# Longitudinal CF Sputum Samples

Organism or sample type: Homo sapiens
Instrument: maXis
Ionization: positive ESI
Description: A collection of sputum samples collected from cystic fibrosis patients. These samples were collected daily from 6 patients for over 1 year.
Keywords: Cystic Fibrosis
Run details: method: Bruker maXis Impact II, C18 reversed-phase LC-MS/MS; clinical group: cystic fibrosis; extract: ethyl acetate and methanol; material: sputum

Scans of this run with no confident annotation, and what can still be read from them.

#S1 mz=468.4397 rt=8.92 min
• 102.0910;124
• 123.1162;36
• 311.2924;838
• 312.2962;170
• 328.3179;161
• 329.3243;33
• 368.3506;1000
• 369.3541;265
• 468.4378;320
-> [M+H]+ of C29H57NO3; a weak lead is CCCCCCCCCCCCCCCCCC(=O)OCCN1C(C)(C)CC(O)CC1(C)C or something close to it.

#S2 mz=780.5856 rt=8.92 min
• 146.9821;93
• 184.0737;1000
• 185.0809;122 C9H13O4+
• 337.2730;194 C21H37O3+
• 339.2853;151
• 361.2735;568 C23H37O3+
• 362.2791;142
• 363.2837;103
• 387.2910;311 C28H37N+•
• 389.3035;345 C25H41O3+
• 418.3066;130 C22H45NO4P+
• 637.5552;105 C43H73O3+
• 639.5706;122 C43H75O3+
• 641.5909;144
-> Tentative composition C45H83NO7P+. (p = 0.89)

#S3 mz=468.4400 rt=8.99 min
• 102.0909;208 C5H12NO+
• 123.1162;32
• 311.2932;932 C20H39O2+
• 312.2962;212
• 328.3198;119 C20H42NO2+
• 368.3510;1000 C23H46NO2+
• 369.3545;288
• 370.3604;35
• 468.4388;320 C29H58NO3+ (precursor)
-> [M+H]+ of C29H57NO3; a weak lead is CCCCCCCCCCCCCCCCCC(=O)OCCN1C(C)(C)CC(O)CC1(C)C or something close to it. (p = 0.63).
Candidates for C29H57NO3 [M+H]+, with the chance of each: 0.63 CCCCCCCCCCCCCCCCCC(=O)OCCN1C(C)(C)CC(O)CC1(C)C | 0.37 none of these

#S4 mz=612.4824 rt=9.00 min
• 102.0904;87 C5H12NO+
• 123.1183;147
• 138.0546;231 C7H8NO2+
• 139.0552;57
• 204.0856;57 C8H14NO5+
• 264.2689;376 C18H34N+
• 265.2719;54
• 282.2821;72
• 311.2927;287 C20H39O2+
• 312.2970;63
• 368.3507;1000 C23H46NO2+
• 369.3542;360
• 520.5042;61
• 612.4837;263 C35H66NO7+ (precursor)
-> Tentative composition C35H66NO7+. A better scan would help confirm this. (p = 0.78)

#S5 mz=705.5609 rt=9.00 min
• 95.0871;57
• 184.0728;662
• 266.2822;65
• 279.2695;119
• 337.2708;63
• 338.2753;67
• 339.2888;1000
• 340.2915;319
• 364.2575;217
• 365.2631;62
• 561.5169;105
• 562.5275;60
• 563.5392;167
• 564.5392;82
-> The ion is C39H79NO7P+. The selected precursor is its M+1 isotope peak. (p = 0.98)

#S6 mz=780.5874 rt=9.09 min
• 146.9809;166
• 184.0731;1000
• 337.2724;480 C21H37O3+
• 361.2729;924 C23H37O3+
• 362.2744;314
• 387.2887;551 C25H39O3+
• 388.2916;195
• 389.3033;547 C25H41O3+
• 390.3057;197
• 420.3228;182 C22H47NO4P+
• 637.5528;198
• 639.5649;269
• 641.5824;215
• 723.4891;162
-> Tentative composition C45H83NO7P+. (p = 0.89)

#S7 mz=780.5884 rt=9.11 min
• 184.0719;1000
• 337.2738;348 C21H37O3+
• 339.2914;103 C24H37N+•
• 361.2739;741 C23H37O3+
• 362.2759;227
• 363.2891;97 C23H39O3+
• 387.2872;267 C25H39O3+
• 388.2951;101 C25H40O3+•
• 389.3042;448 C25H41O3+
• 390.3132;149
• 392.2950;168 C27H38NO+
• 420.3224;187 C22H47NO4P+
• 639.5685;243 C43H75O3+
• 641.5850;241 C43H77O3+
-> Tentative composition C45H83NO7P+. Likely class: Glycerophospholipids. (p = 0.89)

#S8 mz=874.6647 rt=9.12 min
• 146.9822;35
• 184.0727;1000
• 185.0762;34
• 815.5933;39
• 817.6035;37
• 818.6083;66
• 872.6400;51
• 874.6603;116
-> Tentative composition C52H93NO7P+. A better scan would help confirm this. (p = 0.73)

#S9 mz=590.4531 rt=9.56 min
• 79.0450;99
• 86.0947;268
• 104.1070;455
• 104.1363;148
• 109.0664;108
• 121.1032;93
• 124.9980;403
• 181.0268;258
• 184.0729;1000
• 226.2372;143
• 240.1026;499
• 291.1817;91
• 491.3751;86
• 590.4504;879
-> Tentatively the lipid LPC O-24:2 (C32H64NO6P, [M+H]+).

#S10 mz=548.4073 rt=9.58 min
• 86.0976;70
• 98.0731;67
• 152.0461;76 C4H11NO3P+
• 155.0074;108
• 275.1611;80
• 323.1602;81 C14H28O6P+
• 376.3922;1000 C26H50N+
• 377.4003;240
• 378.4014;84
• 394.4052;281
• 474.3650;124
• 530.3856;68
• 531.3986;74
• 548.4113;273 C29H59NO6P+ (precursor)
-> Likely the lipid LPE O-24:2 (C29H58NO6P, [M+H]+). (p = 0.77)

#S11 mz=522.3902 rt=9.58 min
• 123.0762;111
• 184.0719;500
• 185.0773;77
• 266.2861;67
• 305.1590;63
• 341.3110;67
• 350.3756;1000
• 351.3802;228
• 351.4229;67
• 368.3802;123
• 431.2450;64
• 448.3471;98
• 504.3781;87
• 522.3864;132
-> The ion is C27H57NO6P+.

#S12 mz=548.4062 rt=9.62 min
• 155.0112;125
• 278.2884;39
• 376.3924;1000 C26H50N+
• 377.3967;322
• 394.4040;345 C26H52NO+
• 395.4084;83
• 474.3448;33
• 474.3827;60
• 475.3719;40
• 530.3976;74
• 548.4001;82 C29H59NO6P+ (precursor)
-> Likely the lipid LPE O-24:2 (C29H58NO6P, [M+H]+). (p = 0.78)

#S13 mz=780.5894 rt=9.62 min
• 184.0725;1000
• 185.0765;96
• 186.0775;59
• 337.2736;192 C21H37O3+
• 361.2714;219
• 362.2751;90
• 387.2881;84 C25H39O3+
• 389.3040;109 C25H41O3+
• 390.3003;65 C24H40NO3+
• 392.2927;66
• 637.5566;69
• 639.5660;68
• 641.5877;100
• 642.5869;62
-> Tentative composition C45H83NO7P+. Likely class: Glycerophospholipids. (p = 0.89)

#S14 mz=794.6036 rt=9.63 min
• 146.9817;37
• 184.0729;1000
• 185.0765;42
• 589.5544;30
• 605.5490;106 C39H73O4+
• 606.5518;122
• 607.5560;37
• 735.5323;78 C43H76O7P+ loss of C3H9N
• 736.5322;55
• 794.5989;65 C46H85NO7P+ (precursor)
-> Likely the lipid PC O-38:5 (C46H84NO7P, [M+H]+). A better scan would help confirm this. (p = 0.81)

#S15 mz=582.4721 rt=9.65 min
• 102.0918;101 C5H12NO+
• 123.1173;181 C9H15+
• 152.0784;42
• 177.1280;43
• 265.1386;48
• 311.2947;311
• 317.1826;47
• 328.3185;92
• 368.3502;1000 C23H46NO2+
• 369.3523;206
• 370.3564;54
• 377.2002;49
• 394.3643;54
• 582.4702;223 C34H64NO6+ (precursor)
-> Tentative composition C34H64NO6+. A better scan would help confirm this. (p = 0.89)
